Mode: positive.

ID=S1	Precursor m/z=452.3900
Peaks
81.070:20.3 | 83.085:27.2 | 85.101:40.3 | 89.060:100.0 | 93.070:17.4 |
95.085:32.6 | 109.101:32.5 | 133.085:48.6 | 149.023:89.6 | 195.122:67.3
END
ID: Low-mass fragments fit 109.101 C8H13+, 95.085 C7H11+, 93.070 C7H9+, 89.060 C4H9O2+, 85.101 C6H13+, 83.085 C6H11+, 81.070 C6H9+. Possible markers: 89.060 (polyethylene glycol unit). Formula: undetermined. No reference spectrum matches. Elutes at 667 s.

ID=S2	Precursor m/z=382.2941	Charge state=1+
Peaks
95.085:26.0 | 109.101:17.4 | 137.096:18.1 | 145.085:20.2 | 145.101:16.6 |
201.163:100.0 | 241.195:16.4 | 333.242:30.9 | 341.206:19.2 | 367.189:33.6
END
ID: Tentatively COCC1=CCC2C(C)(C)CCCC2(C)C12CCC(C)(CC(=O)OC)O2 or a related isomer (C22H36O4, [M+NH4]+). Class: Prenol lipids. Elutes at 668 s.
Peak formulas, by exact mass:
- 95.085 C7H11+
- 109.101 C8H13+
- 137.096 C9H13O+
- 201.163 C15H21+ (loss of C7H19NO4)
- 333.242 C21H33O3+ (loss of CH7NO)
Ranked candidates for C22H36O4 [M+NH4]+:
- 0.43 COCC1=CCC2C(C)(C)CCCC2(C)C12CCC(C)(CC(=O)OC)O2
- 0.57 not listed

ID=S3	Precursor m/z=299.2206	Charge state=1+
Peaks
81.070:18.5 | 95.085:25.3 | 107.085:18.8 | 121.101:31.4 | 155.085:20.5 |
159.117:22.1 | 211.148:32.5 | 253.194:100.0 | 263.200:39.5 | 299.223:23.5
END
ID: The ion is C17H31O4+. Another ion of the same compound would help confirm this. Elutes at 600 s.
Peak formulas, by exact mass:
- 81.070 C6H9+
- 95.085 C7H11+
- 107.085 C8H11+ (loss of C9H20O4)
- 155.085 C12H11+ (loss of C5H20O4)
- 159.117 C12H15+ (loss of C5H16O4)
- 211.148 C16H19+ (loss of CH12O4)
- 263.200 C17H27O2+ (loss of 2 H2O)
- 299.223 precursor

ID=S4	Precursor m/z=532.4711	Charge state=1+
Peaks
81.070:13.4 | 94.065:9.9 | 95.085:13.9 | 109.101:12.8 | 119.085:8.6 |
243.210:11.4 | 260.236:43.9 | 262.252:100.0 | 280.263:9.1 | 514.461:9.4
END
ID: A weak lead: Cer 34:4;O2, C34H61NO3, [M+H]+. Elutes at 674 s.
Peak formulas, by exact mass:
- 81.070 C6H9+
- 94.065 C6H8N+
- 95.085 C7H11+
- 109.101 C8H13+
- 119.085 C9H11+
- 243.210 C18H27+
- 260.236 C18H30N+
- 262.252 C18H32N+
- 280.263 C18H34NO+
- 514.461 C34H60NO2+ (loss of H2O)

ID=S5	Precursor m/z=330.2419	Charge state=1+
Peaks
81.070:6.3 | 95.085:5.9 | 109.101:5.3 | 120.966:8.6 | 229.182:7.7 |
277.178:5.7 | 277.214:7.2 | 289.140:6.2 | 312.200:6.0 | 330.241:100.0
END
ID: Ion formula probably C21H32NO2+. Elutes at 545 s.
Peak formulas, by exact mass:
- 81.070 C6H9+
- 95.085 C7H11+
- 109.101 C8H13+
- 229.182 C16H23N+•
- 330.241 precursor
Ranked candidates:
- 0.25 dydrogesterone, CC(=O)C1CCC2C3C=CC4=CC(=O)CCC4(C)C3CCC12C as [M+NH4]+
- 0.06 Androisoxazole, CC12Cc3conc3CC1CCC1C2CCC2(C)C1CCC2(C)O as [M+H]+
- 0.69 not listed

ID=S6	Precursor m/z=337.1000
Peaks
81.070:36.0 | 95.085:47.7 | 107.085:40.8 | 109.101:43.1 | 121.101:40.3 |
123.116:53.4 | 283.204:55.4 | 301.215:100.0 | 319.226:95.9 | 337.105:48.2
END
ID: Low-mass fragments fit 123.116 C9H15+, 109.101 C8H13+, 107.085 C8H11+, 95.085 C7H11+, 81.070 C6H9+. Formula: undetermined. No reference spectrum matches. Elutes at 596 s.

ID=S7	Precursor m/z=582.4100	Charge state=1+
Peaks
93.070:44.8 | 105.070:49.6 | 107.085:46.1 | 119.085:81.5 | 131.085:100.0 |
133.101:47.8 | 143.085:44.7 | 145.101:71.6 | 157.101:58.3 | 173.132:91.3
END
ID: Low-mass fragments fit 173.132 C13H17+, 157.101 C12H13+, 143.085 C11H11+, 131.085 C10H11+, 119.085 C9H11+, 107.085 C8H11+, 105.070 C8H9+, 93.070 C7H9+. Formula: undetermined. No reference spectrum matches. Elutes at 719 s.

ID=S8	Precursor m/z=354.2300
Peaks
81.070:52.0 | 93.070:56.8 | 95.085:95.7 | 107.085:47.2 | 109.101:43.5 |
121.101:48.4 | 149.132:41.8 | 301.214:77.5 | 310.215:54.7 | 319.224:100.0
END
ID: Low-mass fragments fit 149.132 C11H17+, 109.101 C8H13+, 107.085 C8H11+, 95.085 C7H11+, 93.070 C7H9+, 81.070 C6H9+. Formula: undetermined. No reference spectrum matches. Elutes at 586 s.

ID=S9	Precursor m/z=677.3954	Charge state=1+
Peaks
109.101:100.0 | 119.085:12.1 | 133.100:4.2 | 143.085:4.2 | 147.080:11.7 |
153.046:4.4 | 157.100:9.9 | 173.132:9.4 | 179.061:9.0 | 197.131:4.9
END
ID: Low-mass fragments fit 173.132 C13H17+, 157.100 C12H13+, 119.085 C9H11+, 109.101 C8H13+. Formula candidates: C41H58O6P+ 0.38. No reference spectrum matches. Elutes at 702 s.

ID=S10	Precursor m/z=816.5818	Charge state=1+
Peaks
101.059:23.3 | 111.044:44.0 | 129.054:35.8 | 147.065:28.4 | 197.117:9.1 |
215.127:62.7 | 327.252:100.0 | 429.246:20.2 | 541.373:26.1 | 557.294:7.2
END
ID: Low-mass fragments fit 147.065 C6H11O4+, 129.054 C6H9O3+, 111.044 C6H7O2+, 101.059 C5H9O2+. Formula: undetermined. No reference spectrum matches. Elutes at 754 s.

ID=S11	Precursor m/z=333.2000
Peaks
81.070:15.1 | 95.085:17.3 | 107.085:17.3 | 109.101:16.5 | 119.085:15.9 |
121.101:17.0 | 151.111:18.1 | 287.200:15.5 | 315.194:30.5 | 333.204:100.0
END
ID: Low-mass fragments fit 151.111 C10H15O+, 119.085 C9H11+, 109.101 C8H13+, 107.085 C8H11+, 95.085 C7H11+, 81.070 C6H9+. Formula: undetermined. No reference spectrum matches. Elutes at 596 s.

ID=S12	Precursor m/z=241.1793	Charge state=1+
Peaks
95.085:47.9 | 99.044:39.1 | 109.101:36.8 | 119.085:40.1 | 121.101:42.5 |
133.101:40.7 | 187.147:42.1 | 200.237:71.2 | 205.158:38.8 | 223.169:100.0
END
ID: Likely formula C14H24O3 ([M+H]+, ion C14H25O3+). Elutes at 555 s.
Peak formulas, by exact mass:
- 95.085 C7H11+ (loss of C7H14O3)
- 99.044 C5H7O2+ (loss of C9H18O)
- 109.101 C8H13+ (loss of C6H12O3)
- 119.085 C9H11+ (loss of C5H14O3)
- 187.147 C14H19+ (loss of 3 H2O)
- 205.158 C14H21O+ (loss of 2 H2O)
- 223.169 C14H23O2+ (loss of H2O)

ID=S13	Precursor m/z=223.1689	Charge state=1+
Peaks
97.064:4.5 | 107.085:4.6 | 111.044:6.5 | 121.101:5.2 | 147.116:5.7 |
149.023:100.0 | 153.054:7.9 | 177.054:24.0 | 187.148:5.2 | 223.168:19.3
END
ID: The ion is C14H23O2+. Some main peaks are unassigned, so the spectrum may be mixed. Elutes at 544 s.

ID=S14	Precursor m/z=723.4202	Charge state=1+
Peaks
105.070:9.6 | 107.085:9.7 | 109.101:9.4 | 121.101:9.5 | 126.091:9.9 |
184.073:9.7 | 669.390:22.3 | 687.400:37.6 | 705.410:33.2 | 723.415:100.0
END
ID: Ion formula probably C41H59N2O9+. Elutes at 647 s.
Peak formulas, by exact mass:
- 105.070 C8H9+
- 107.085 C8H11+
- 109.101 C8H13+
- 126.091 C7H12NO+
- 184.073 C9H12O4+•
- 669.390 C41H53N2O6+ (loss of 3 H2O)
- 687.400 C41H55N2O7+ (loss of 2 H2O)
- 705.410 C41H57N2O8+ (loss of H2O)
- 723.415 precursor

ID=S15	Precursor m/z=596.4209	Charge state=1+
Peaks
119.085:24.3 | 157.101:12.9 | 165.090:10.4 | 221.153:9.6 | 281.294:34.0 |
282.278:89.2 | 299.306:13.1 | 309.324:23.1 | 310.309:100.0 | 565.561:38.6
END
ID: Low-mass fragments fit 119.085 C9H11+. Formula: undetermined. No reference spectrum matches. Elutes at 757 s.

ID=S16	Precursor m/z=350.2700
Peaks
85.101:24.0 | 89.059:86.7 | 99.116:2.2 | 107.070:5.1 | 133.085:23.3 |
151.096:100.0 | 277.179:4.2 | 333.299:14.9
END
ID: Ion formula probably C21H36NO3+. Elutes at 660 s.
Peak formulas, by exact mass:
- 85.101 C6H13+
- 107.070 C4H11O3+
- 277.179 C17H25O3+ (loss of C4H11N)

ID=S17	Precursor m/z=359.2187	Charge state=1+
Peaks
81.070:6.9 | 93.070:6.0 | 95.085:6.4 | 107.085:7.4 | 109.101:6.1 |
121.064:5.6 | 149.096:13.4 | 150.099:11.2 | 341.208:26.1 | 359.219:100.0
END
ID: Likely formula C20H32O4 ([M+Na]+, ion C20H32NaO4+). Elutes at 585 s.
Peak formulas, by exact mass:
- 81.070 C6H9+
- 93.070 C7H9+
- 95.085 C7H11+
- 107.085 C8H11+
- 109.101 C8H13+
- 121.064 C8H9O+
- 149.096 C10H13O+
- 341.208 C20H30NaO3+ (loss of H2O)
- 359.219 precursor
Ranked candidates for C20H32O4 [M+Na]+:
- 0.10 Prostaglandin A1, CCCCCC(O)C=CC1C=CC(=O)C1CCCCCCC(=O)O
- 0.04 PGB1, CCCCCC(O)C=CC1=C(CCCCCCC(=O)O)C(=O)CC1
- 0.86 not listed

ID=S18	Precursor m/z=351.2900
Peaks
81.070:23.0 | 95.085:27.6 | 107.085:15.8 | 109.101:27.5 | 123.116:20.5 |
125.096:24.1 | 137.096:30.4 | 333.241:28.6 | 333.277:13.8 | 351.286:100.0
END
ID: Low-mass fragments fit 137.096 C9H13O+, 125.096 C8H13O+, 123.116 C9H15+, 109.101 C8H13+, 107.085 C8H11+, 95.085 C7H11+, 81.070 C6H9+. Formula: undetermined. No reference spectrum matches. Elutes at 646 s.

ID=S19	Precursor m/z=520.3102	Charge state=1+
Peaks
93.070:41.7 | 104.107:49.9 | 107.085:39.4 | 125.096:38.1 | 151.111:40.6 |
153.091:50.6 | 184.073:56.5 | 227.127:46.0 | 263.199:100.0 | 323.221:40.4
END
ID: Low-mass fragments fit 153.091 C9H13O2+, 151.111 C10H15O+, 125.096 C8H13O+, 107.085 C8H11+, 104.107 C5H14NO+, 93.070 C7H9+. Possible markers: 104.107 (choline). Formula: undetermined. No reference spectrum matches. Elutes at 583 s.

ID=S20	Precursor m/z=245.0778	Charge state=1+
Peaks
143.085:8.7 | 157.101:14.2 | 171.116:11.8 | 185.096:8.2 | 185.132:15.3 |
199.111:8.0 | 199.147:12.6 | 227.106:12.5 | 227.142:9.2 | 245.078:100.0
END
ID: Ion formula probably C12H14NaO4+. Elutes at 533 s.

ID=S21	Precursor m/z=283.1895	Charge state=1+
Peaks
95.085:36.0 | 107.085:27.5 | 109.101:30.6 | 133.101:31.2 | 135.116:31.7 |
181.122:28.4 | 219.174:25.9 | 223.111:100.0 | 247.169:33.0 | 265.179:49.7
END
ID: The ion is C16H27O4+. Elutes at 566 s.
Peak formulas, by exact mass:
- 95.085 C7H11+ (loss of C9H16O4)
- 107.085 C8H11+ (loss of C8H16O4)
- 109.101 C8H13+ (loss of C8H14O4)
- 135.116 C10H15+ (loss of C6H12O4)
- 181.122 C11H17O2+ (loss of C5H10O2)
- 219.174 C15H23O+ (loss of CH2O2 + H2O)
- 247.169 C16H23O2+ (loss of 2 H2O)
- 265.179 C16H25O3+ (loss of H2O)

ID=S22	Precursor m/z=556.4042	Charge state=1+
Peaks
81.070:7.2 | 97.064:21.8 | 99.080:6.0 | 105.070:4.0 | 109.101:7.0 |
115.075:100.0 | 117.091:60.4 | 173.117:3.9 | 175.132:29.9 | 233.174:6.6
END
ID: Likely formula C27H54O10 ([M+NH4]+, ion C27H58NO10+). A better scan would help confirm this. Elutes at 524 s.
Peak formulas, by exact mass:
- 81.070 C6H9+
- 97.064 C6H9O+
- 99.080 C6H11O+
- 105.070 C8H9+
- 109.101 C8H13+
- 115.075 C6H11O2+
- 117.091 C6H13O2+
- 175.132 C9H19O3+
- 233.174 C12H25O4+

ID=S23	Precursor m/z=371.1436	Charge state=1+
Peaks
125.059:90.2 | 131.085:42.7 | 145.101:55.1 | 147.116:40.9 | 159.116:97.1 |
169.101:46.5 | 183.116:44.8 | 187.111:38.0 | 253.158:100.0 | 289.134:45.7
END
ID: Low-mass fragments fit 169.101 C13H13+, 159.116 C12H15+, 147.116 C11H15+, 131.085 C10H11+, 125.059 C7H9O2+. Formula: undetermined. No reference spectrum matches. Elutes at 552 s.

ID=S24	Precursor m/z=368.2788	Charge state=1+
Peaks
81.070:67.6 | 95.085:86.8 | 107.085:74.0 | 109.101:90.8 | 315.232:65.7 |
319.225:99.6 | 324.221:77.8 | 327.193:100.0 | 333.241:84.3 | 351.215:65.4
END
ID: Likely formula C21H34O4 ([M+NH4]+, ion C21H38NO4+). Elutes at 619 s.
Peak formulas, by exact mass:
- 81.070 C6H9+
- 95.085 C7H11+
- 107.085 C8H11+
- 109.101 C8H13+
- 315.232 C21H31O2+ (loss of 2 H2O + NH3)
- 333.241 C21H33O3+ (loss of H2O + NH3)
